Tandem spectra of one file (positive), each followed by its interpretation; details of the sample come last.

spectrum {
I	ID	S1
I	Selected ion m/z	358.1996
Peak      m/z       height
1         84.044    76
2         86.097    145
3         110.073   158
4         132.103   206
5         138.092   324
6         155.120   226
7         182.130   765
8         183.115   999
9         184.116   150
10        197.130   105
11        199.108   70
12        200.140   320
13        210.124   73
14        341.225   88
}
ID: Precursor loses C8H13NO5 to 155.120. Low-mass fragments fit 84.044 C4H6NO+. No confident formula. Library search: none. It comes off at 137 s.

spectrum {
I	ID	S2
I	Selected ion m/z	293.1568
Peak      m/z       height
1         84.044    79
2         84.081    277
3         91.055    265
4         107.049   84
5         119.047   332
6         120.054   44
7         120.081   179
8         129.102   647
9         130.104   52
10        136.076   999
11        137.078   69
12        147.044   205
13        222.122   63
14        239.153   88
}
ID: Low-mass fragments fit 129.102 C6H13N2O+, 120.081 C8H10N+, 107.049 C7H7O+, 84.081 C5H10N+, 84.044 C4H6NO+. Often a marker: 120.081 (phenylalanine immonium), 84.081 (lysine or pipecolate immonium); isomers are possible. No confident formula. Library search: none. It comes off at 99 s.

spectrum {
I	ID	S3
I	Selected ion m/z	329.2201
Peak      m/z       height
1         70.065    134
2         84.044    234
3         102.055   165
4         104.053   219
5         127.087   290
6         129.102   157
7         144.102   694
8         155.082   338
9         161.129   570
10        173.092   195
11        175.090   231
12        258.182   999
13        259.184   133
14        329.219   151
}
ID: Ion C15H29N4O4+, likely [M+H]+ of C15H28N4O4; structure open. Estimated probability 0.85. It comes off at 80 s.
Ranked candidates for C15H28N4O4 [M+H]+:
  COC(=O)C(CCCCN)NC(=O)C1CCCN1C(=O)C(C)N (in silico): 21%
  not listed: 79%
Peaks:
  70.065: C4H8N+
  84.044: C4H6NO+
  102.055: C4H8NO2+
  127.087: C6H11N2O+
  129.102: C6H13N2O+
  144.102: C7H14NO2+
  155.082: C7H11N2O2+
  173.092: C7H13N2O3+
  329.219: C15H29N4O4+ precursor

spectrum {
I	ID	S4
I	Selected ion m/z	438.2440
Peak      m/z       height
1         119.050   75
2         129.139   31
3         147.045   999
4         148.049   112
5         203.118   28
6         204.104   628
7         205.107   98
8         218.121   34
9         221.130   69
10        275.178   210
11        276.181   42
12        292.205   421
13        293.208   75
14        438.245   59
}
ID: Ion formula C21H33N4O6+; adduct and structure open. The selected precursor is its M+1 isotope peak. It comes off at 194 s.

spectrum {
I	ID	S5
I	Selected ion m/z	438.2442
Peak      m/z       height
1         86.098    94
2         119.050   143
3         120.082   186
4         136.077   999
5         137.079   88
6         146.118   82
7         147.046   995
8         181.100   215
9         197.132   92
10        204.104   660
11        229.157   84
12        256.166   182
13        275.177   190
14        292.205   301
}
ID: Ion formula C21H33N4O6+; adduct and structure open. The selected precursor is its M+1 isotope peak. It comes off at 200 s.

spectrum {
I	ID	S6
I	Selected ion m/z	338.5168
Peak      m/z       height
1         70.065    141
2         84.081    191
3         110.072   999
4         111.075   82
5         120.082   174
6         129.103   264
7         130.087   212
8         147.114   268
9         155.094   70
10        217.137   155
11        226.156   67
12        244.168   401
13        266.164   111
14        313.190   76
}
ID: Low-mass fragments fit 84.081 C5H10N+, 70.065 C4H8N+. Often a marker: 84.081 (lysine or pipecolate immonium); isomers are possible. No confident formula. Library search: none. It comes off at 155 s.

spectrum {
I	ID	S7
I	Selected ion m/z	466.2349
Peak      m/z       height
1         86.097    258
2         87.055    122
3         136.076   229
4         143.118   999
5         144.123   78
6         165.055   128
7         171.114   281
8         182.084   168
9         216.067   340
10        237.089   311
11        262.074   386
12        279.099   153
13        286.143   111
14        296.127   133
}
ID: Low-mass fragments fit 136.076 C8H10NO+, 87.055 C3H7N2O+. Often a marker: 136.076 (tyrosine immonium); isomers are possible. No confident formula. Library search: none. It comes off at 163 s.

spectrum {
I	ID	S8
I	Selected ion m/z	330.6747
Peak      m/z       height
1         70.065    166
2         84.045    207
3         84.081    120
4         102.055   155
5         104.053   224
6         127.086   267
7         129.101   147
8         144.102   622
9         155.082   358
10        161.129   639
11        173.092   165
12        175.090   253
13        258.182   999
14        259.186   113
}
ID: Low-mass fragments fit 127.086 C6H11N2O+, 102.055 C4H8NO2+, 84.045 C4H6NO+, 70.065 C4H8N+. Often a marker: 84.045 (glutamate or glutamine fragment), 70.065 (proline immonium); isomers are possible. No confident formula. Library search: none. It comes off at 79 s.

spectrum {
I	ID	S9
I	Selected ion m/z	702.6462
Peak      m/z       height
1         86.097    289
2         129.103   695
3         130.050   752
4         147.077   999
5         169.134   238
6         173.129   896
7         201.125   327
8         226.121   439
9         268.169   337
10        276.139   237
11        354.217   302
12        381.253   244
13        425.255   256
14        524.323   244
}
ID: Low-mass fragments fit 86.097 C5H12N+. Often a marker: 86.097 (leucine or isoleucine immonium); isomers are possible. No confident formula. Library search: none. It comes off at 205 s.

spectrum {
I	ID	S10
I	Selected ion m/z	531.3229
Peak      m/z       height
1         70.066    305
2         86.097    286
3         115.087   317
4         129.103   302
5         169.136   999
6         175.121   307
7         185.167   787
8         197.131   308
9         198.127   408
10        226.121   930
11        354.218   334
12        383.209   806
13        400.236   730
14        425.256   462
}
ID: Best ion formula, uncertain: C24H44N5O8+. The selected precursor is its M+1 isotope peak. Estimated probability 0.51. It comes off at 187 s.

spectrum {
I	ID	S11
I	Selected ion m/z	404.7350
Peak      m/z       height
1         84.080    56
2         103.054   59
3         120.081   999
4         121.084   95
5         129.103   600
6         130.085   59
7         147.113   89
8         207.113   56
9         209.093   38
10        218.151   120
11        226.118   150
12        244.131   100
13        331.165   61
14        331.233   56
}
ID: Low-mass fragments fit 120.081 C8H10N+, 103.054 C8H7+, 84.080 C5H10N+. Often a marker: 120.081 (phenylalanine immonium); isomers are possible. No confident formula. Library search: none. It comes off at 112 s.

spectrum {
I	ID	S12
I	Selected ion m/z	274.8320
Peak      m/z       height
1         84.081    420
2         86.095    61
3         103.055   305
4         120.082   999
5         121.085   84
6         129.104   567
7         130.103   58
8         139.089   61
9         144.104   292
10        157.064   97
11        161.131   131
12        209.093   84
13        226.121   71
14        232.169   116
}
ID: No confident formula. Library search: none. It comes off at 153 s.

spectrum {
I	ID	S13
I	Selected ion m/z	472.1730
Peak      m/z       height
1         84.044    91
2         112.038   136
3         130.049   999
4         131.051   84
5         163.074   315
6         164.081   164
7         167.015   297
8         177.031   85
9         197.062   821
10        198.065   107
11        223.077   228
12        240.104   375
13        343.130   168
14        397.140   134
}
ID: Tentatively CC(C)(C)c1cc(O)c(SCC(NC(=O)CCC(N)C(=O)O)C(=O)NCC(=O)O)cc1O or a related isomer (C20H29N3O8S, [M+H]+). Likely class: Carboxylic acids and derivatives. Estimated probability 0.51. It comes off at 212 s.
Ranked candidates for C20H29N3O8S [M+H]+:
  CC(C)(C)c1cc(O)c(SCC(NC(=O)CCC(N)C(=O)O)C(=O)NCC(=O)O)cc1O: 12%
  not listed: 88%
Peaks:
  84.044: C4H6NO+
  112.038: C5H6NO2+
  130.049: C5H8NO3+
  163.074: C10H11O2+
  164.081: C8H10N3O+
  167.015: C8H7O2S+
  197.062: C10H13O2S+
  223.077: C12H15O2S+
  240.104: C12H18NO2S+
  343.130: C15H23N2O5S+
  397.140: C18H25N2O6S+ (loss of C2H5NO2)

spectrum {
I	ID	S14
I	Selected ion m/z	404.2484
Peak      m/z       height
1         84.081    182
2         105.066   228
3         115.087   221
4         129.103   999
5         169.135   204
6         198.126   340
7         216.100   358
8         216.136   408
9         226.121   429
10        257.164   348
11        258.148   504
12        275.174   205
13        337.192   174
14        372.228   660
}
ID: Low-mass fragments fit 84.081 C5H10N+. Often a marker: 84.081 (lysine or pipecolate immonium); isomers are possible. No confident formula. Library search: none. It comes off at 161 s.

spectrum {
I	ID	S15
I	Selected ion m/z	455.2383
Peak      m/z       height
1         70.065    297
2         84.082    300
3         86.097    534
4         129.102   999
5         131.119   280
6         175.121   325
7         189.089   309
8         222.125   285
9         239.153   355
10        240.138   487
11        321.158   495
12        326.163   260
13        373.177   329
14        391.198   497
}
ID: Low-mass fragments fit 129.102 C6H13N2O+, 86.097 C5H12N+, 70.065 C4H8N+. Often a marker: 86.097 (leucine or isoleucine immonium), 70.065 (proline immonium); isomers are possible. No confident formula. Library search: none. It comes off at 157 s.

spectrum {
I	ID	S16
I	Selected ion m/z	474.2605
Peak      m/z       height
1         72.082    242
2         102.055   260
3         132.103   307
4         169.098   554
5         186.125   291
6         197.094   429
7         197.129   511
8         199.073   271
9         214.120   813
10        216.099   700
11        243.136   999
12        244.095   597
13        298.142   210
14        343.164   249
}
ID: Low-mass fragments fit 102.055 C4H8NO2+. No confident formula. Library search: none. It comes off at 138 s.

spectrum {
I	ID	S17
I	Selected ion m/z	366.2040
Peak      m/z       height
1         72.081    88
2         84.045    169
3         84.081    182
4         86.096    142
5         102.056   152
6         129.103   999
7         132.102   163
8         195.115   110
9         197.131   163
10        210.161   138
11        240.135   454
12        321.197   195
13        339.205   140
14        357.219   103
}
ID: Low-mass fragments fit 132.102 C6H14NO2+, 86.096 C5H12N+, 72.081 C4H10N+. No confident formula. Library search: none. It comes off at 138 s.

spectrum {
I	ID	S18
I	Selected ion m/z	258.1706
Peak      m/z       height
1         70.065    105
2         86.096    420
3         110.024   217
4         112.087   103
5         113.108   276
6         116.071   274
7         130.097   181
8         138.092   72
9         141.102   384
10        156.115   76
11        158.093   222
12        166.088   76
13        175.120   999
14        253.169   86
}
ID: Best ion formula, uncertain: C13H24NO4+. The call may need more than this one scan. Estimated probability 0.64. It comes off at 127 s.
Ranked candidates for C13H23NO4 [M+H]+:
  4-oxo-4-(2,2,6,6-tetramethylpiperidin-4-yl)oxybutanoic acid, CC1(C)CC(OC(=O)CCC(=O)O)CC(C)(C)N1: 22%
  not listed: 78%
Peaks:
  70.065: C4H8N+
  86.096: C5H12N+
  110.024: C5H4NO2+
  116.071: C5H10NO2+

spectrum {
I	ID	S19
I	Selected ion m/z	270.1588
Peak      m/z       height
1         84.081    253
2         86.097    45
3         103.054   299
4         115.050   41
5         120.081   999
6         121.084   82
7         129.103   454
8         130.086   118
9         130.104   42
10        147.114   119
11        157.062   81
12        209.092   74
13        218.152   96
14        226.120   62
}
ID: Low-mass fragments fit 120.081 C8H10N+, 103.054 C8H7+, 84.081 C5H10N+. Often a marker: 120.081 (phenylalanine immonium), 84.081 (lysine or pipecolate immonium); isomers are possible. No confident formula. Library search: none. It comes off at 112 s.

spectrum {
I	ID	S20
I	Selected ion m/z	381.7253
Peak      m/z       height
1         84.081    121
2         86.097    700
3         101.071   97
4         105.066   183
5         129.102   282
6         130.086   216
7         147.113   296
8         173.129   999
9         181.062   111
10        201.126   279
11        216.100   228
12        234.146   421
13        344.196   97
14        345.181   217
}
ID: Low-mass fragments fit 130.086 C6H12NO2+, 129.102 C6H13N2O+, 101.071 C4H9N2O+. No confident formula. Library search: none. It comes off at 140 s.

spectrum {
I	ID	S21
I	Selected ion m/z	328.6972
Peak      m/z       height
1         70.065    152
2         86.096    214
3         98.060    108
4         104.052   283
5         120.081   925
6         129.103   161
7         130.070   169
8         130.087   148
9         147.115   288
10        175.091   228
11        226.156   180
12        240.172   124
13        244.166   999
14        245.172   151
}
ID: Low-mass fragments fit 98.060 C5H8NO+, 86.096 C5H12N+, 70.065 C4H8N+. Often a marker: 86.096 (leucine or isoleucine immonium), 70.065 (proline immonium); isomers are possible. No confident formula. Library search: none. It comes off at 145 s.

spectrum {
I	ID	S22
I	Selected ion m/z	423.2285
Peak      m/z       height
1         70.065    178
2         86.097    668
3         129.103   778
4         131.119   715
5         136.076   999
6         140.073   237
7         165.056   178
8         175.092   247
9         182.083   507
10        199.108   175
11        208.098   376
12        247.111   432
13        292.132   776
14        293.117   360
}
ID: Low-mass fragments fit 70.065 C4H8N+. Often a marker: 70.065 (proline immonium); isomers are possible. No confident formula. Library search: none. It comes off at 154 s.

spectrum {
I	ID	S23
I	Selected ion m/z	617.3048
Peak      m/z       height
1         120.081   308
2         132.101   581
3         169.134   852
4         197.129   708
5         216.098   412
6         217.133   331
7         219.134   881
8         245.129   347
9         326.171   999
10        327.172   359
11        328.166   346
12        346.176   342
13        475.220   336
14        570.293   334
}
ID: Low-mass fragments fit 169.134 C9H17N2O+, 132.101 C6H14NO2+, 120.081 C8H10N+. Often a marker: 120.081 (phenylalanine immonium); isomers are possible. No confident formula. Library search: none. It comes off at 210 s.

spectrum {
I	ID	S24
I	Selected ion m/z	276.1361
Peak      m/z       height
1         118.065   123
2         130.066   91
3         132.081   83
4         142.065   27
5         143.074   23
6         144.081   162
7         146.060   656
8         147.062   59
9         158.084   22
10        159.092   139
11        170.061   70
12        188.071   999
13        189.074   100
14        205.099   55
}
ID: Low-mass fragments fit 144.081 C10H10N+, 118.065 C8H8N+. No confident formula. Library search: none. It comes off at 104 s.

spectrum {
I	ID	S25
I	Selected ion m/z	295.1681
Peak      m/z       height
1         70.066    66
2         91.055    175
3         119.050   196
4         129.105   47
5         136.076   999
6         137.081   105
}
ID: Best ion formula, uncertain: C20H23O2+. Possibly formed in the source. Much of the strong signal is not assigned to this ion. It comes off at 135 s.

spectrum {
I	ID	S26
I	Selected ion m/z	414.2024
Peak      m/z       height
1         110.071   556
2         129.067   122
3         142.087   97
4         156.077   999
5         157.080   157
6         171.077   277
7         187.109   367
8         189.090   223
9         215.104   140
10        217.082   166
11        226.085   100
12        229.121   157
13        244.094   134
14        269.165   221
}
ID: No confident formula. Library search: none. It comes off at 126 s.

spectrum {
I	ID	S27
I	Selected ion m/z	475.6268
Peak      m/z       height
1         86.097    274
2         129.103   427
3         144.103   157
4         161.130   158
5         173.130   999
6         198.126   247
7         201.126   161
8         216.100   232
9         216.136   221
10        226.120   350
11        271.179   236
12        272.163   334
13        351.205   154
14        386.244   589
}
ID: Low-mass fragments fit 86.097 C5H12N+. Often a marker: 86.097 (leucine or isoleucine immonium); isomers are possible. No confident formula. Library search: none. It comes off at 183 s.

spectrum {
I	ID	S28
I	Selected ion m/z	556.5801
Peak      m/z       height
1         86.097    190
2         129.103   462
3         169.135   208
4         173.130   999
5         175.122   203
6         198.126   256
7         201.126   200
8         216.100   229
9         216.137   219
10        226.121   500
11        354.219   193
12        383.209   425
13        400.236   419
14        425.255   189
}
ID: Low-mass fragments fit 86.097 C5H12N+. Often a marker: 86.097 (leucine or isoleucine immonium); isomers are possible. No confident formula. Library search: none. It comes off at 191 s.

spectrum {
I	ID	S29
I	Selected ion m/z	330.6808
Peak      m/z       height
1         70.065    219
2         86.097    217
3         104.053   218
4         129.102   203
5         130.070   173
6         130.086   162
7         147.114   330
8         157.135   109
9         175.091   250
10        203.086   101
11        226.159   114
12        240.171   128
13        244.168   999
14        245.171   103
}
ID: Low-mass fragments fit 130.086 C6H12NO2+, 86.097 C5H12N+, 70.065 C4H8N+. Often a marker: 86.097 (leucine or isoleucine immonium), 70.065 (proline immonium); isomers are possible. No confident formula. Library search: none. It comes off at 152 s.

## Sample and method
Source: Mus musculus
Instrument: impact
Preparation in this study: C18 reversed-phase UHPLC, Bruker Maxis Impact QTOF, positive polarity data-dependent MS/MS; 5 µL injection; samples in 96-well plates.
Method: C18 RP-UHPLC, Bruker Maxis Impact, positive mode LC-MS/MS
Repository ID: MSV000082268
